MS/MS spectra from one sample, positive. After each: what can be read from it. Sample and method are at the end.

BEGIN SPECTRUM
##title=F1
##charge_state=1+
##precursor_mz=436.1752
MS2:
78.898 1
121.065 10 "C8H9O+"
137.060 1
149.060 1
164.071 2
174.949 1
213.091 1
213.112 1
227.128 1
243.101 1
245.138 2
258.087 4
267.066 2
271.096 100 "C16H15O4+"
273.111 5
299.091 18 "C17H15O5+"
436.175 39 "C25H26NO6+ precursor"
END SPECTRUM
Tentative composition C25H26NO6+. (p = 0.88). Retention time: 372 s.

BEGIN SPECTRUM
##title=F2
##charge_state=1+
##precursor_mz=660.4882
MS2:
57.071 11 "C4H9+"
71.086 15 "C5H11+"
73.065 4 "C4H9O+"
83.086 2
85.102 18 "C6H13+"
87.044 9 "C4H7O2+"
89.060 100 "C4H9O2+"
91.076 1
99.117 3
107.070 1
117.091 5 "C6H13O2+"
130.086 2
131.070 4
133.086 70 "C6H13O3+"
135.101 2
141.164 7 "C10H21+"
161.117 1
175.096 2
177.112 23 "C8H17O4+"
221.138 5 "C10H21O5+"
230.146 1
239.149 1
265.164 1
273.243 2
283.175 1
503.306 4 "C22H47O12+"
643.467 2
660.488 3 "C32H70NO12+ precursor"
END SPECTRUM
[M+NH4]+ of C32H66O12; a weak lead is CCCCCCCCCCOCCOCCOCCOCCOCCOCCOCCOCCOCCOCCOCCO or something close to it. Class: Organooxygen compounds. (p = 0.61). Retention time: 487 s.
Ranked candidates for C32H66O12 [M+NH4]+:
- CCCCCCCCCCOCCOCCOCCOCCOCCOCCOCCOCCOCCOCCOCCO (0.61)
- none of these (0.39)

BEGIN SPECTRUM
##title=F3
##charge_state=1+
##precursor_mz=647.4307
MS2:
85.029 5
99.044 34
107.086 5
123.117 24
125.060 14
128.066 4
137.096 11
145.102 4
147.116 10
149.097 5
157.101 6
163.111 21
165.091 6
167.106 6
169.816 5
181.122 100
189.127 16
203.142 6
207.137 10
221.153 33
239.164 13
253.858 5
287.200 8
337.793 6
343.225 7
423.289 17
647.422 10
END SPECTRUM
Fragments with one fitting formula: 163.111 C11H15O+, 157.101 C12H13+, 137.096 C9H13O+, 125.060 C7H9O2+, 123.117 C9H15+, 107.086 C8H11+, 99.044 C5H7O2+. Formula: undetermined. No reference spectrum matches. Retention time: 399 s.

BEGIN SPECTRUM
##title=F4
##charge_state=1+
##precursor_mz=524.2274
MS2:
81.071 5 "C6H9+"
83.086 6 "C6H11+"
95.086 7 "C7H11+"
97.101 5 "C7H13+"
105.019 7 "C3H5O4+"
111.117 5 "C8H15+"
121.065 18 "C8H9O+"
127.039 7 "C6H7O3+"
137.060 11 "C8H9O2+"
147.044 10 "C9H7O2+"
175.039 9 "C10H7O3+"
177.054 100 "C10H9O3+"
179.070 6 "C10H11O3+"
192.065 5 "C10H10NO3+"
201.054 56 "C12H9O3+"
213.053 4
239.236 11
240.240 12
241.179 7
305.082 6
312.122 48 "C18H18NO4+"
314.140 12
325.106 23 "C19H17O5+"
337.104 7
338.136 5
355.117 22 "C20H19O6+"
462.191 25 "C27H28NO6+ loss of C2H6O2"
492.197 14
END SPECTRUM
Tentative composition C29H34NO8+. (p = 0.81). Retention time: 363 s.

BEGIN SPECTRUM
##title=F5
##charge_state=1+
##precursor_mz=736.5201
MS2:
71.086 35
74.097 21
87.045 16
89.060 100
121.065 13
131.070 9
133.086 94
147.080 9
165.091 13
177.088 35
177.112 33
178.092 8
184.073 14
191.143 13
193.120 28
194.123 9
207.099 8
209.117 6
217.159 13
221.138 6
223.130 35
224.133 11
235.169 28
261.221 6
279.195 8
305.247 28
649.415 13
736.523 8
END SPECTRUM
Fragments with one fitting formula: 133.086 C6H13O3+, 131.070 C6H11O3+, 121.065 C8H9O+, 89.060 C4H9O2+, 87.045 C4H7O2+. Formula: undetermined. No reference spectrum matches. Retention time: 453 s.

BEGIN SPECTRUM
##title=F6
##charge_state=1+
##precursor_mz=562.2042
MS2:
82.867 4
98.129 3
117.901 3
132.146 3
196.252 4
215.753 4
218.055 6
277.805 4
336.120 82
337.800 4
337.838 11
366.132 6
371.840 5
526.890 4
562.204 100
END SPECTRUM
Tentative formulas, best first: C29H33NNaO9+, score 0.12. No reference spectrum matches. Retention time: 385 s.

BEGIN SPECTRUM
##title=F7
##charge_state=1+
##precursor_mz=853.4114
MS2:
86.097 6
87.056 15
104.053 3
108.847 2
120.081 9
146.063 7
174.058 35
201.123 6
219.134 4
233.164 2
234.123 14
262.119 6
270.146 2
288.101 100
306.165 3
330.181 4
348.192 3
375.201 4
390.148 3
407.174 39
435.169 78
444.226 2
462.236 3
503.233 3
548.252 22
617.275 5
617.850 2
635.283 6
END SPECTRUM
Fragments with one fitting formula: 120.081 C8H10N+, 87.056 C3H7N2O+, 86.097 C5H12N+. Formula: undetermined. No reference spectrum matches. Retention time: 365 s.

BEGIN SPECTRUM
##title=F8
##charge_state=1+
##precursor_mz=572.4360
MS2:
57.071 10 "C4H9+"
71.086 15 "C5H11+"
73.065 3
83.086 2
85.102 17 "C6H13+"
87.044 5 "C4H7O2+"
89.060 100 "C4H9O2+"
99.117 3
107.070 1
109.101 3
117.091 3
130.086 3
131.071 3
133.086 81 "C6H13O3+"
135.101 1
141.164 6 "C10H21+"
175.096 2
177.112 27 "C8H17O4+"
221.138 5 "C10H21O5+"
239.147 2
273.242 2
283.174 2
327.200 2
371.226 1
383.242 7
415.253 12 "C18H39O10+"
555.411 6 "C28H59O10+ loss of NH3"
572.434 3 "C28H62NO10+ precursor"
END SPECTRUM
[M+NH4]+ of C28H58O10; a weak lead is CCCCCCCCCCOCCOCCOCCOCCOCCOCCOCCOCCOCCO or something close to it. Class: Organooxygen compounds. (p = 0.53). Retention time: 489 s.
Ranked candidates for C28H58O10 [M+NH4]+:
- CCCCCCCCCCOCCOCCOCCOCCOCCOCCOCCOCCOCCO (0.53)
- CC(C)CCCCCCCOCCOCCOCCOCCOCCOCCOCCOCCOCCO (0.04)
- none of these (0.43)

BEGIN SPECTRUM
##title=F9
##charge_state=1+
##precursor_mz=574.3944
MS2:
57.071 6 "C4H9+"
67.055 6 "C5H7+"
71.086 23 "C5H11+"
81.070 7 "C6H9+"
83.086 5 "C6H11+"
87.044 41 "C4H7O2+"
89.060 14 "C4H9O2+"
95.086 9 "C7H11+"
103.039 100 "C4H7O3+"
121.065 14 "C8H9O+"
131.070 50 "C6H11O3+"
133.086 16 "C6H13O3+"
135.080 6 "C9H11O+"
147.065 15 "C6H11O4+"
165.091 20 "C10H13O2+"
175.096 28 "C8H15O4+"
179.106 6 "C11H15O2+"
191.091 10 "C8H15O5+"
191.143 10 "C13H19O+"
209.117 14 "C12H17O3+"
235.117 14 "C10H19O6+"
235.169 27 "C15H23O2+"
265.143 6 "C15H21O4+"
279.195 13 "C17H27O3+"
285.169 21 "C15H25O5+"
417.211 28 "C20H33O9+"
487.290 28 "C25H43O9+ loss of C5H13N"
574.396 10 "C30H56NO9+ precursor"
END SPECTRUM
Likely formula C30H52O9 ([M+NH4]+, ion C30H56NO9+). Class: Benzene and substituted derivatives. (p = 0.89). Retention time: 449 s.

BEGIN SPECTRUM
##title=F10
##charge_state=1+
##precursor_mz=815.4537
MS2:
81.071 1
85.029 1 "C4H5O2+"
91.039 1
93.070 1
97.029 1 "C5H5O2+"
109.029 1
109.102 1 "C8H13+"
121.102 1
184.073 5 "C9H12O4+•"
191.031 1
223.093 1
243.083 1
261.145 2 "C14H22NaO3+"
307.227 2 "C19H31O3+"
347.182 17 "C18H28NaO5+"
347.223 1
441.173 3 "C19H30NaO10+"
479.227 2 "C25H35O9+"
491.261 28 "C25H40NaO8+"
519.297 1
537.228 1
565.262 6
653.408 1
691.365 18 "C35H56NaO12+"
729.418 16 "C39H62NaO11+ loss of C4H6O2"
747.276 1
769.417 1
815.457 100 "C43H68NaO13+ precursor"
END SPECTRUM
Likely formula C43H68O13 ([M+Na]+, ion C43H68NaO13+). (p = 0.86). Retention time: 495 s.

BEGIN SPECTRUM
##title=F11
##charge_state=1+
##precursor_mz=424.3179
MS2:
60.081 3 "C3H10N+"
71.086 1
83.086 1
86.097 13 "C5H12N+"
97.102 1
104.107 6 "C5H14NO+"
125.000 13 "C2H6O4P+"
184.073 22 "C5H15NO4P+"
406.307 10 "C21H45NO4P+ loss of H2O"
424.318 100 "C21H47NO5P+ precursor"
END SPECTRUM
Likely formula C21H46NO5P ([M+H]+, ion C21H47NO5P+). (p = 0.87). Retention time: 427 s.

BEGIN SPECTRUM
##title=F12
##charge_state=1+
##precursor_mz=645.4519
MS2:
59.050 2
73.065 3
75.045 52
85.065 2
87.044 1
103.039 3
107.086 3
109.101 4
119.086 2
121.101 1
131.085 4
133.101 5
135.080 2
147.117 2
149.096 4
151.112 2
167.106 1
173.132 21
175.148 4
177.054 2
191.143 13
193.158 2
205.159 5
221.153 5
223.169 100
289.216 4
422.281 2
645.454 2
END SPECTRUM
Fragments with one fitting formula: 173.132 C13H17+, 75.045 C3H7O2+. Tentative formulas, best first: C42H61O5+, score 0.23. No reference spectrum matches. Retention time: 444 s.

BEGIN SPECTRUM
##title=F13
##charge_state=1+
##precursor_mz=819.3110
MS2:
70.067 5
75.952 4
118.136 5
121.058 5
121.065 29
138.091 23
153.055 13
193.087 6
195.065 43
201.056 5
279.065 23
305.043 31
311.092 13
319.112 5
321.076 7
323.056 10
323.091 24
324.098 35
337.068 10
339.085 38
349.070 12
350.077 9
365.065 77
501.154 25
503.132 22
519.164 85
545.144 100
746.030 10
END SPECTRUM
Fragments with one fitting formula: 153.055 C8H9O3+, 138.091 C8H12NO+, 121.065 C8H9O+. Formula: undetermined. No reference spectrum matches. Retention time: 414 s.

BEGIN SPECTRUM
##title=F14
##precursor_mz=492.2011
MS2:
73.029 5 "C3H5O2+"
85.029 12 "C4H5O2+"
97.029 10 "C5H5O2+"
115.039 6 "C5H7O3+"
121.065 10 "C8H9O+"
121.101 3
127.039 7 "C6H7O3+"
133.049 12 "C5H9O4+"
137.060 19 "C8H9O2+"
145.049 13 "C6H9O4+"
161.060 3
163.060 3
163.148 6 "C12H19+"
165.091 4
201.054 25 "C12H9O3+"
265.085 4 "C17H13O3+"
277.086 5 "C18H13O3+"
293.080 12 "C18H13O4+"
305.080 26 "C19H13O4+"
307.096 18 "C19H15O4+"
319.096 3
325.107 100 "C19H17O5+"
329.101 13 "C18H17O6+"
330.105 26 "C25H14O+•"
337.106 71 "C20H17O5+"
355.117 8 "C20H19O6+"
462.191 45 "C27H28NO6+ loss of CH2O"
492.201 39 "C28H30NO7+ precursor"
END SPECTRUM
[M+H]+ of C28H29NO7; best candidate, uncertain: COc1cc(C2Oc3c(OC)cc(C=CC(=O)NCCc4ccc(O)cc4)cc3C2CO)ccc1O. (p = 0.52). Retention time: 362 s.
Ranked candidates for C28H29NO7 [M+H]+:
- COc1cc(C2Oc3c(OC)cc(C=CC(=O)NCCc4ccc(O)cc4)cc3C2CO)ccc1O (0.52)
- none of these (0.48)

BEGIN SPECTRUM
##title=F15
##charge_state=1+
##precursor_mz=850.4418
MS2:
76.036 3
109.029 44 "C6H5O2+"
109.101 34 "C8H13+"
127.039 12 "C6H7O3+"
138.098 3
169.049 100 "C8H9O4+"
211.059 9 "C10H11O5+"
223.874 4
229.072 6 "C10H13O6+"
253.143 7 "C14H21O4+"
295.154 36 "C16H23O5+"
313.165 6 "C16H25O6+"
373.184 6
460.453 4
632.424 4
712.068 4
714.490 4
833.195 4
END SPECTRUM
Likely formula C40H64O18 ([M+NH4]+, ion C40H68NO18+). (p = 0.88). Retention time: 439 s.

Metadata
Species named by the depositors: Viridiplantae
Acquired on: Orbitrap Fusion
Run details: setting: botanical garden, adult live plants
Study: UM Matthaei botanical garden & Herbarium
